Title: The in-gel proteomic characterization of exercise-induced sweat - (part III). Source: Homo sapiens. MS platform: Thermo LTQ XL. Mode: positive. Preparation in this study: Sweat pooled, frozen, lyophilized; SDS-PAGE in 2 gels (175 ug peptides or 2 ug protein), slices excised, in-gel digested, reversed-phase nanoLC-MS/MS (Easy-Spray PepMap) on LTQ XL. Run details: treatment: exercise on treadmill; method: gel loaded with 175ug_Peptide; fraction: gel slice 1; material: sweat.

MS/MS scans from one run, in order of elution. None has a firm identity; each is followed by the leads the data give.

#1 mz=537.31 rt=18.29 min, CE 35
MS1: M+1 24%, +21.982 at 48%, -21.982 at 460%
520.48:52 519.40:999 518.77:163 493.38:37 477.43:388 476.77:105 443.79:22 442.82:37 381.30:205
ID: Best ion formula, uncertain: C33H46O4P+. The call may need more than this one scan.

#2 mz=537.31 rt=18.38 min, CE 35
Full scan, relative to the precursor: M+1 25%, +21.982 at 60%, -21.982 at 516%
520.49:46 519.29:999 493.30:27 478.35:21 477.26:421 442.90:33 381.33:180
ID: Best ion formula, uncertain: C33H46O4P+. The call may need more than this one scan.

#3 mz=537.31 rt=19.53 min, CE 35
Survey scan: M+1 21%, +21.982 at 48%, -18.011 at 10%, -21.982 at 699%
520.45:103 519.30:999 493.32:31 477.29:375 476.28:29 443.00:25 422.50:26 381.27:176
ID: Best ion formula, uncertain: C33H46O4P+. The call may need more than this one scan. Estimated probability 0.62.
Candidates for C33H45O4P [M+H]+, with the chance of each: tris[4-(2-methylbutan-2-yl)phenyl] phosphate, CCC(C)(C)c1ccc(OP(=O)(Oc2ccc(C(C)(C)CC)cc2)Oc2ccc(C(C)(C)CC)cc2)cc1 0.23 | tris[2-(2-methylbutan-2-yl)phenyl] phosphate, CCC(C)(C)c1ccccc1OP(=O)(Oc1ccccc1C(C)(C)CC)Oc1ccccc1C(C)(C)CC 0.06 | other 0.71

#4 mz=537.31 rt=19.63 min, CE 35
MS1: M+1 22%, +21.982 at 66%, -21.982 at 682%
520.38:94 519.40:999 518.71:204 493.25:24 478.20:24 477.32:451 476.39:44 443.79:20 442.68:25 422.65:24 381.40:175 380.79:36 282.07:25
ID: Best ion formula, uncertain: C33H46O4P+. The call may need more than this one scan.

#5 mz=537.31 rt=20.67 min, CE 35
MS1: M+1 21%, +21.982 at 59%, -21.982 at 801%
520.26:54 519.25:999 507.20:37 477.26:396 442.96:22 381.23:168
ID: Best ion formula, uncertain: C33H46O4P+. The call may need more than this one scan.

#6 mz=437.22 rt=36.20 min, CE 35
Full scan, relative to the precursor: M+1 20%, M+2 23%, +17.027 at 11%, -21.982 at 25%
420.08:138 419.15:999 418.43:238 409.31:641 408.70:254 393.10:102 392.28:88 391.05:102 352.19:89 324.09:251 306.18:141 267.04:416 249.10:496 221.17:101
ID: Best ion formula, uncertain: C21H34NaO8+. The call may need more than this one scan.

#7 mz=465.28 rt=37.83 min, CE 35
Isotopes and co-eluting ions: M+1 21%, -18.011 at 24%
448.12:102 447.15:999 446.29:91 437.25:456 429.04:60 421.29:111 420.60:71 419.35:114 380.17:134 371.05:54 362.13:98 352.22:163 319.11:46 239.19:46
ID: Best ion formula, uncertain: C22H37N6O5+. The call may need more than this one scan.

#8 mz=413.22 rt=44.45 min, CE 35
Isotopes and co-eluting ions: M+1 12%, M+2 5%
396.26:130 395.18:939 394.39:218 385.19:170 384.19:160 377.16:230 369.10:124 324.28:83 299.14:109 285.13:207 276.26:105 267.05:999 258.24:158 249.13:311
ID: Best ion formula, uncertain: C19H34NaO8+. The call may need more than this one scan.

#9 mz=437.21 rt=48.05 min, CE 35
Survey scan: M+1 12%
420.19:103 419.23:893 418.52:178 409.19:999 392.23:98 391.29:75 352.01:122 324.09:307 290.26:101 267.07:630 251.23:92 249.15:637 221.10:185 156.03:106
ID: Best ion formula, uncertain: C21H34NaO8+. The call may need more than this one scan.

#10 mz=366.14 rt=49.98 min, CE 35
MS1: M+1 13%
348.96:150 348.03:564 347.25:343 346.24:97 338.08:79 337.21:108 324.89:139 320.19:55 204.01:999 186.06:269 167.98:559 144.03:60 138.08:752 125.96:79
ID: Best ion formula, uncertain: C14H24NO10+. The call may need more than this one scan.

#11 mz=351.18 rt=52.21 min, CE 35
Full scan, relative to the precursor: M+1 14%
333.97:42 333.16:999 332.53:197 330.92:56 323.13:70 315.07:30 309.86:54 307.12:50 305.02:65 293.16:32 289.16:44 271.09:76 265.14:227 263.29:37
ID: Best ion formula, uncertain: C14H27N2O8+. The call may need more than this one scan.

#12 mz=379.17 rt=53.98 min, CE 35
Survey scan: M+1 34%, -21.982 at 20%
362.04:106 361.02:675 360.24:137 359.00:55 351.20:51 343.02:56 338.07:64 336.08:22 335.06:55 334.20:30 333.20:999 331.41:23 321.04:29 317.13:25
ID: Best ion formula, uncertain: C15H27N2O9+. The call may need more than this one scan.

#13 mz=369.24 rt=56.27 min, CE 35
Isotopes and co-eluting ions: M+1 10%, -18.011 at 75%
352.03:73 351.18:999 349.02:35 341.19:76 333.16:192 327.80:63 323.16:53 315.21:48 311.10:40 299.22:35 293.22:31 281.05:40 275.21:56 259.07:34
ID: Best ion formula, uncertain: C24H33O3+. The call may need more than this one scan.

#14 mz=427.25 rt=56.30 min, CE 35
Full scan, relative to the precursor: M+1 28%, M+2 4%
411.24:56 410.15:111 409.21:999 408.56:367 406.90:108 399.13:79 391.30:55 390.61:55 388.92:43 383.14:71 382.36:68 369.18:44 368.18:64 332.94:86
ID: Best ion formula, uncertain: C24H36NaO5+. The call may need more than this one scan.

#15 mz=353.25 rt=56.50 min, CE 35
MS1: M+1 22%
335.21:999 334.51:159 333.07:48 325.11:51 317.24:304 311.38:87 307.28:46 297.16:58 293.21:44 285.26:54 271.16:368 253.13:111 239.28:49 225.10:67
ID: Best ion formula, uncertain: C24H33O2+. The call may need more than this one scan.

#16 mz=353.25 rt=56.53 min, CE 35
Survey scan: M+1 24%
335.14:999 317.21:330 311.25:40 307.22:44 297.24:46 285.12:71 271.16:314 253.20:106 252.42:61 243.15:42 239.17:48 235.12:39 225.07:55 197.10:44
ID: Best ion formula, uncertain: C24H33O2+. The call may need more than this one scan.

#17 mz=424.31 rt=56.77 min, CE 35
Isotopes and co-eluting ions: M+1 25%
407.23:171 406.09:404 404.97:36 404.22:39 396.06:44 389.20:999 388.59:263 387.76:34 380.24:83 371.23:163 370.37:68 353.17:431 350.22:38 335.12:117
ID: Best ion formula, uncertain: C24H42NO5+. The call may need more than this one scan.

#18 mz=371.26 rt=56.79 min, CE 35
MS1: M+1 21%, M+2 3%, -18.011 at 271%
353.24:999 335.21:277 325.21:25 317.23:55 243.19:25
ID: Best ion formula, uncertain: C24H35O3+. The call may need more than this one scan.

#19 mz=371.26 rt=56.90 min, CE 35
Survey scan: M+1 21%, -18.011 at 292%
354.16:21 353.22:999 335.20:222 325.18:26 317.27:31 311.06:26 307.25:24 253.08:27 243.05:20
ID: Best ion formula, uncertain: C24H35O3+. The call may need more than this one scan.

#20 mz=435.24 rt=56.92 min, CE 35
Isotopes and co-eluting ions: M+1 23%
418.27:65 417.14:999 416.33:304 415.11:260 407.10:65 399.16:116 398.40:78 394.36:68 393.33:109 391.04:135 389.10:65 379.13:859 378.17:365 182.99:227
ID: Best ion formula, uncertain: C22H36NaO7+. The call may need more than this one scan.

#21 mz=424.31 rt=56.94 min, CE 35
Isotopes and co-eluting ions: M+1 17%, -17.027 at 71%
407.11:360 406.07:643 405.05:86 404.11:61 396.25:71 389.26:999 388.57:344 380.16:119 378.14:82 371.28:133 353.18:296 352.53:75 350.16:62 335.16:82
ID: Best ion formula, uncertain: C24H42NO5+. The call may need more than this one scan.

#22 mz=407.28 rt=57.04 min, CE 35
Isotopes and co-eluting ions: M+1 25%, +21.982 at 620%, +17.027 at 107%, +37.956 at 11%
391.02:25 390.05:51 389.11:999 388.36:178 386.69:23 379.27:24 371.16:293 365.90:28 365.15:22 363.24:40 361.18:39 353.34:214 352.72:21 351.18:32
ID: Best ion formula, uncertain: C24H39O5+. The call may need more than this one scan.

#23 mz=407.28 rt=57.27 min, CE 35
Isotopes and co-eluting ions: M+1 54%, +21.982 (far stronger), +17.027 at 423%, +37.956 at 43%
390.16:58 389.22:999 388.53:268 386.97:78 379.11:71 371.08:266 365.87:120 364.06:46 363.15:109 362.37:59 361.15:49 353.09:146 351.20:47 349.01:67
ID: Best ion formula, uncertain: C24H39O5+. The call may need more than this one scan.

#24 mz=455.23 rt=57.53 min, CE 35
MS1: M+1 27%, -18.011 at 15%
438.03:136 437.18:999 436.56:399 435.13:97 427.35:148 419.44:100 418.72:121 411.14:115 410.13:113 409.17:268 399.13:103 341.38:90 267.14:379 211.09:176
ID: Best ion formula, uncertain: C21H36NaO9+. The call may need more than this one scan.

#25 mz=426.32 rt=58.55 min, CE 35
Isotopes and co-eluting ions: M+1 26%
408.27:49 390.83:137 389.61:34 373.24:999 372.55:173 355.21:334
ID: Best ion formula, uncertain: C24H44NO5+. The call may need more than this one scan.

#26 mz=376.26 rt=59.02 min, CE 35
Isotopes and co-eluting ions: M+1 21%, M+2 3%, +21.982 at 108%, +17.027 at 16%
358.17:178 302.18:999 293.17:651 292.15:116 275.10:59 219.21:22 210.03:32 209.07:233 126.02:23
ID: Best ion formula, uncertain: C21H34N3O3+. The call may need more than this one scan.

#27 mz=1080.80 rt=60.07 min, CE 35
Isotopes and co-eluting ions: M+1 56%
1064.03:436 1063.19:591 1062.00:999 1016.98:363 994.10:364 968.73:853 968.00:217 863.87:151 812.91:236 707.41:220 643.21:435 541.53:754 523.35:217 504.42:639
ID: Best ion formula, uncertain: C54H114NO19+. The call may need more than this one scan.

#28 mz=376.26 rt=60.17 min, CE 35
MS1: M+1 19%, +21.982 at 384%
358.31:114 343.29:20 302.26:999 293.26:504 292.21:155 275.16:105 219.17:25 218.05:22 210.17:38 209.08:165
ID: Best ion formula, uncertain: C21H34N3O3+. The call may need more than this one scan. Estimated probability 0.73.
Candidates for C21H33N3O3 [M+H]+, with the chance of each: CC(C)(C)C(=O)Nc1cc(NC(=O)C(C)(C)C)cc(NC(=O)C(C)(C)C)c1 0.33 | N-[3,5-bis(2-methylbutanoylamino)phenyl]-2-methylbutanamide, CCC(C)C(=O)Nc1cc(NC(=O)C(C)CC)cc(NC(=O)C(C)CC)c1 0.03 | other 0.64

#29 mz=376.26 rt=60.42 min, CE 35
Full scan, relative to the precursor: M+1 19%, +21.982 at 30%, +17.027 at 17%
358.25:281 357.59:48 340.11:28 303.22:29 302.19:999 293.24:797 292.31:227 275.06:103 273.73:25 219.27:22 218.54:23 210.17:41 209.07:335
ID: Best ion formula, uncertain: C21H34N3O3+. The call may need more than this one scan.

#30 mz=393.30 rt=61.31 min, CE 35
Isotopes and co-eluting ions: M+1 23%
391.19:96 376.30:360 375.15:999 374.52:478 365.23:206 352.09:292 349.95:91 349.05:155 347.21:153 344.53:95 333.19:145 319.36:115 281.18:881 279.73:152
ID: Best ion formula, uncertain: C22H42NaO4+. The call may need more than this one scan.

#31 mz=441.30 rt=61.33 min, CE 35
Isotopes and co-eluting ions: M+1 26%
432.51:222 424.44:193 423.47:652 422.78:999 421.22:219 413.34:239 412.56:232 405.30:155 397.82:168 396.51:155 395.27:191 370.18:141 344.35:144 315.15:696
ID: Best ion formula, uncertain: C28H41O4+. The call may need more than this one scan.
